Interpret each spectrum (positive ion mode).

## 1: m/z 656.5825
strong (>30%): 57.0704 [C4H9+] 71.0859 [C5H11+] 95.0856 [C7H11+] 225.0760
medium (5-30%): 67.0547 [C5H7+] 69.0703 [C5H9+] 81.0701 [C6H9+] 83.0857 [C6H11+] 85.1014 [C6H13+] 97.1013 [C7H13+] 109.1013 [C8H13+] 151.0756 [C9H11O2+] 155.1432 [C10H19O+] 161.0599 [C10H9O2+] 179.0704 [C10H11O3+] 189.0547 197.0810 [C10H13O4+] 207.0654 226.0793 243.0866 383.3159 [C23H43O4+] 411.3473 [C25H47O4+] 439.3786 [C27H51O4+] 467.4099 [C29H55O4+]
weak (<5%): 133.0650 [C9H9O+] 183.1745 [C12H23O+] 440.3821 468.4136
Result: The ion is C39H78NO6+. Class: Glycerolipids. tR 8.0 min.

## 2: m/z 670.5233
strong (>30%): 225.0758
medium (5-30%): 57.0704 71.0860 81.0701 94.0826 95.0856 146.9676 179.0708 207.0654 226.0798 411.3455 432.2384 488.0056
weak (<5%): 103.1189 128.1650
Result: Small ions: 95.0856 C7H11+, 81.0701 C6H9+, 71.0860 C5H11+, 57.0704 C4H9+. Tentative formulas, best first: C36H73NNaO8+, score 0.48. tR 8.1 min.

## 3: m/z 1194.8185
strong (>30%): 219.1746 [C15H23O+]
medium (5-30%): 83.0493 [C5H7O+] 107.0492 [C7H7O+] 149.0599 [C9H9O2+] 163.1119 [C11H15O+] 205.1225 [C13H17O2+] 220.1779
Result: Tentatively Antioxidant 1010, CC(C)(C)c1cc(CCC(=O)OCC(COC(=O)CCc2cc(C(C)(C)C)c(O)c(C(C)(C)C)c2)(COC(=O)CCc2cc(C(C)(C)C)c(O)c(C(C)(C)C)c2)COC(=O)CCc2cc(C(C)(C)C)c(O)c(C(C)(C)C)c2)cc(C(C)(C)C)c1O or a related isomer (C73H108O12, [M+NH4]+). tR 8.1 min.
Chance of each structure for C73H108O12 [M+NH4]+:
Antioxidant 1010, CC(C)(C)c1cc(CCC(=O)OCC(COC(=O)CCc2cc(C(C)(C)C)c(O)c(C(C)(C)C)c2)(COC(=O)CCc2cc(C(C)(C)C)c(O)c(C(C)(C)C)c2)COC(=O)CCc2cc(C(C)(C)C)c(O)c(C(C)(C)C)c2)cc(C(C)(C)C)c1O: 46%
other: 54%

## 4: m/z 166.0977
strong (>30%): 124.0872 [C6H10N3+]
medium (5-30%): 59.0609 [C2H7N2+] 83.0606 [C4H7N2+] 84.9459 84.9599 125.0712 [C6H9N2O+] 125.0904 125.9724 166.0978 [C8H12N3O+ (precursor)]
weak (<5%): 115.9642 125.0824
Result: Likely formula C8H11N3O ([M+H]+, ion C8H12N3O+). tR 8.2 min.
Chance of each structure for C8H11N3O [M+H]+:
N-(2,5-dimethylpyrimidin-4-yl)acetamide, CC(=O)Nc1nc(C)ncc1C (in silico): 9%
CC(=O)Nc1cnc(C)nc1C (in silico): 4%
CC(=O)Nc1nc(C)cnc1C (in silico): 4%
other: 83%

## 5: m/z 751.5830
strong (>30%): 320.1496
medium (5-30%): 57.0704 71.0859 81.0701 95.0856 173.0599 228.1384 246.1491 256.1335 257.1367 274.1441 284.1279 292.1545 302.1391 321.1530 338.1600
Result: Small ions: 95.0856 C7H11+, 81.0701 C6H9+, 71.0859 C5H11+, 57.0704 C4H9+. tR 8.0 min.

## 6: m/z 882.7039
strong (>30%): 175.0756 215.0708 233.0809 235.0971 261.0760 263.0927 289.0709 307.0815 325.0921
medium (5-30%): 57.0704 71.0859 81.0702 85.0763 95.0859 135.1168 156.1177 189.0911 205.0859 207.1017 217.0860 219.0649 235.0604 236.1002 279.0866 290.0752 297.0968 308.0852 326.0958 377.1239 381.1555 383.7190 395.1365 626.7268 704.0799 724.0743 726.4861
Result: Small ions: 135.1168 C10H15+, 95.0859 C7H11+, 85.0763 C4H9N2+, 81.0702 C6H9+, 71.0859 C5H11+, 57.0704 C4H9+. tR 8.0 min.

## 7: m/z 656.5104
strong (>30%): 225.0760 [C11H13O5+]
medium (5-30%): 57.0704 [C4H9+] 71.0859 [C5H11+] 81.0701 [C6H9+] 95.0856 [C7H11+] 151.0755 [C9H11O2+] 161.0599 [C10H9O2+] 179.0704 [C10H11O3+] 189.0547 [C11H9O3+] 197.0809 [C10H13O4+] 207.0654 [C11H11O4+] 226.0793 243.0866 [C11H15O6+] 411.3471 [C25H47O4+] 439.3784 [C27H51O4+]
weak (<5%): 109.1013 [C8H13+] 467.4099 [C29H55O4+]
Result: Likely formula C37H66O8 ([M+NH4]+, ion C37H70NO8+). Class: Carboxylic acids and derivatives. tR 8.1 min.

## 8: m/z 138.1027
strong (>30%): 56.0500 [C3H6N+] 98.0476 98.0714 [C4H8N3+] 138.1028 [C7H12N3+ (precursor)]
medium (5-30%): 55.0296 [C2H3N2+] 55.0422 57.0452 [C2H5N2+] 58.0293 69.0451 [C3H5N2+] 81.0450 [C4H5N2+] 83.0606 [C4H7N2+] 95.0605 [C5H7N2+] 96.0557 [C4H6N3+] 97.0762 [C5H9N2+] 99.0554 121.0762 [C7H9N2+] 122.0714 [C6H8N3+]
weak (<5%): 54.0344 [C3H4N+] 55.0548 [C4H7+] 56.0136 57.0214 58.0656 [C3H8N+] 70.0654 [C4H8N+] 71.0607 [C3H7N2+] 82.0652 [C5H8N+] 97.0398 98.0965 [C6H12N+] 110.0715 [C5H8N3+] 111.0918 [C6H11N2+] 116.9720
Result: Likely formula C7H11N3 ([M+H]+, ion C7H12N3+). tR 8.1 min.

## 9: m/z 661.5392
strong (>30%): 57.0704 [C4H9+] 71.0859 [C5H11+] 81.0702 [C6H9+] 95.0857 [C7H11+] 207.0656 225.0762
medium (5-30%): 55.0548 [C4H7+] 67.0546 [C5H7+] 69.0703 [C5H9+] 83.0858 [C6H11+] 85.1014 [C6H13+] 90.9768 97.1014 [C7H13+] 109.1015 [C8H13+] 123.1172 [C9H15+] 133.0650 [C9H9O+] 151.0758 [C9H11O2+] 155.1434 [C10H19O+] 161.0597 [C10H9O2+] 179.0706 [C10H11O3+] 183.1748 [C12H23O+] 183.9365 184.0734 [C9H12O4+•] 189.0551 197.0817 [C10H13O4+] 211.2057 [C14H27O+] 226.0802 226.2163 355.9585 377.1934 383.3164 [C23H43O4+] 405.2980 [C23H42NaO4+] 433.1520 433.3300 [C25H46NaO4+] 439.3796 [C27H51O4+] 467.4103 [C29H55O4+]
Result: The ion is C39H74NaO6+. Class: Glycerolipids. Another ion of the same compound would help confirm this. tR 8.2 min.

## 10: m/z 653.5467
strong (>30%): 192.1384 [C12H18NO+] 264.1233 [C14H18NO4+] 282.1339 [C14H20NO5+]
medium (5-30%): 57.0704 [C4H9+] 71.0859 [C5H11+] 95.0857 [C7H11+] 107.0492 [C7H7O+] 150.0914 [C9H12NO+] 163.1120 [C11H15O+] 165.1277 [C11H17O+] 190.1228 [C12H16NO+] 218.1178 [C13H16NO2+] 236.1285 [C13H18NO3+] 262.1072 [C14H16NO4+] 265.1268 283.1370
weak (<5%): 81.0701 [C6H9+] 193.1419
Result: Tentative composition C38H73N2O6+. This spectrum alone may not be enough to confirm it. tR 8.0 min.

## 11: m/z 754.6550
strong (>30%): 57.0704 [C4H9+] 67.0547 [C5H7+] 69.0703 [C5H9+] 71.0859 [C5H11+] 81.0701 [C6H9+] 83.0857 [C6H11+] 95.0856 [C7H11+] 97.1013 [C7H13+] 109.1013 [C8H13+]
medium (5-30%): 55.0548 [C4H7+] 59.0497 [C3H7O+] 79.0545 [C6H7+] 85.1013 [C6H13+] 89.0598 107.0856 [C8H11+] 111.1170 [C8H15+] 121.1013 [C9H13+] 123.1169 [C9H15+] 135.1168 [C10H15+] 137.1327 [C10H17+] 146.9818 155.1432 [C10H19O+] 184.0733 257.2120 [C15H29O3+] 271.2271 [C16H31O3+] 320.1496 321.1532 322.1566 339.2896 [C21H39O3+] 439.3784 [C27H51O4+] 440.3817 467.4097 [C29H55O4+] 481.3887 [C29H53O5+] 493.4255 [C31H57O4+] 509.4182 537.4520 [C33H61O5+]
Result: Tentative composition C45H88NO7+. tR 8.1 min.

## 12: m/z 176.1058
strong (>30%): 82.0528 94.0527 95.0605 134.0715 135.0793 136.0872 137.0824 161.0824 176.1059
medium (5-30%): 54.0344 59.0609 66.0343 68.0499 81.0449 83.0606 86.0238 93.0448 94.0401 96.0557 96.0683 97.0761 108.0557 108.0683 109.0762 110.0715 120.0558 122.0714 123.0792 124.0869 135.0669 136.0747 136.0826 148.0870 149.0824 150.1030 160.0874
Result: Small ions: 161.0824 C8H9N4+, 160.0874 C9H10N3+, 149.0824 C7H9N4+, 148.0870 C8H10N3+, 137.0824 C6H9N4+, 136.0872 C7H10N3+, 135.0669 C6H7N4+, 134.0715 C7H8N3+, 122.0714 C6H8N3+, 120.0558 C6H6N3+, 110.0715 C5H8N3+, 109.0762 C6H9N2+, 108.0557 C5H6N3+, 68.0499 C4H6N+, 66.0343 C4H4N+, 54.0344 C3H4N+. tR 8.0 min.

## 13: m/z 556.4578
strong (>30%): 167.0341 [C8H7O4+]
medium (5-30%): 57.0704 [C4H9+] 71.0859 [C5H11+] 89.0598 125.0235 [C6H5O3+] 168.0374 169.0498 [C8H9O4+] 185.0445 [C8H9O5+] 203.0553 [C8H11O6+]
weak (<5%): 315.1802 [C16H27O6+]
Result: Tentative composition C32H62NO6+. tR 8.0 min.

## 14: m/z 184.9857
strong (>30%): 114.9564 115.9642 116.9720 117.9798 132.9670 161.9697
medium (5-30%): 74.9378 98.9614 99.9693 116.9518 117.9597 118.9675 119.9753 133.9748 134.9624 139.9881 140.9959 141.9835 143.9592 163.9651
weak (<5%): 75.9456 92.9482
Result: Reads as inorganic or metal-containing ion. tR 8.2 min.

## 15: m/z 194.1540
strong (>30%): 135.0442 135.1169 [C10H15+] 194.1541 [C12H20NO+ (precursor)]
medium (5-30%): 58.0656 [C3H8N+] 60.0449 [C2H6NO+] 89.0598 93.0700 [C7H9+] 107.0857 [C8H11+] 109.1014 [C8H13+] 133.0861 136.0475 136.1203 152.1436 [C10H18N+]
weak (<5%): 136.0872
Result: Likely formula C12H19NO ([M+H]+, ion C12H20NO+). tR 8.1 min.
Chance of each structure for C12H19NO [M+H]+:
N-(1-adamantyl)acetamide, CC(=O)NC12CC3CC(CC(C3)C1)C2: 6%
N-(4,7,7-trimethyl-3-bicyclo[4.1.0]hept-4-enyl)acetamide, CC(=O)NC1CC2C(C=C1C)C2(C)C: 4%
other: 90%

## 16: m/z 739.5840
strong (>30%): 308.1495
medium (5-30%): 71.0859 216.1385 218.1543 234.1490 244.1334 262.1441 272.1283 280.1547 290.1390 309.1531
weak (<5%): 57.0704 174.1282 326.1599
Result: Tentative composition C45H80NaO6+. Another ion of the same compound would help confirm this. Some main peaks are unassigned, so the spectrum may be mixed. tR 8.1 min.

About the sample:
Species: Mus musculus
Mass spectrometer: Q Exactive
Preparation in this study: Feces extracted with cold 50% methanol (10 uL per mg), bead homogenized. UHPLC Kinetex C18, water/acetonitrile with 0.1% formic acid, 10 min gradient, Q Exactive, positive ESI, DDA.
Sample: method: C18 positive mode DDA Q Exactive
Study: Maternal Infant Mouse Antibiotics
Repository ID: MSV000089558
